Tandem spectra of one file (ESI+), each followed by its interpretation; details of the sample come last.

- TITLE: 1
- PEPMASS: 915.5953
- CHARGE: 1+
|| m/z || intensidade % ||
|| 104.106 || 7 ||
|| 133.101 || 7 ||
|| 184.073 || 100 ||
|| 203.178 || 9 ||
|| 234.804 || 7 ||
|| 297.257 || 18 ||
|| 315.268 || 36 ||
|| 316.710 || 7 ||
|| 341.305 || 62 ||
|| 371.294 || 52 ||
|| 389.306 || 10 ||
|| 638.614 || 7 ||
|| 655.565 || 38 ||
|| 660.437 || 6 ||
Fragments with one fitting formula: 133.101 C10H13+, 104.106 C5H14NO+. Formula: undetermined. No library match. Retention 49.9 min.

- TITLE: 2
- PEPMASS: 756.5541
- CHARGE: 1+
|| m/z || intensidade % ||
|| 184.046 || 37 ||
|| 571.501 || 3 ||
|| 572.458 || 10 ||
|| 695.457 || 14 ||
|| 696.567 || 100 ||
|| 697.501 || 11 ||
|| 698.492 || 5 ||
A weak lead: PC 34:3, C42H78NO8P, [M+H]+. Retention 49.9 min.
Peaks: 697.501 C39H72NO7P+•

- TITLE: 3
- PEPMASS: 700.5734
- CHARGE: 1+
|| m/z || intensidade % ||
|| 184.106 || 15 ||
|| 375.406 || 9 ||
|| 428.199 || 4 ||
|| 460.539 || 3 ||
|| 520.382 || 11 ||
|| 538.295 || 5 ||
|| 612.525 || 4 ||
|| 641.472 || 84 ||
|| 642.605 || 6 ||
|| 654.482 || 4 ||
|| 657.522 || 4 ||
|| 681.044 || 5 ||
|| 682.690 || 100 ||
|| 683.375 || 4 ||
Composition C40H78NO8+; not identified further. A better scan would help confirm this. Some main peaks are unassigned, so the spectrum may be mixed. Retention 49.9 min.

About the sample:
Source: Homo sapiens
Acquired on: LTQ Orbitrap Velos
This injection: treatment: pandemic H1N1 influenza virus (Cal04); material: cultured lung cells, lipid extract; extract: MPLEx chloroform/methanol, organic phase (lipids); time: 12 h; method: lipidomics LC-MS/MS, positive mode, C18 column, LTQ Orbitrap Velos; strain: Calu-3
Title: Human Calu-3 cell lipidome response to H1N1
Keywords: omics, lipidomics, H7N9
Repository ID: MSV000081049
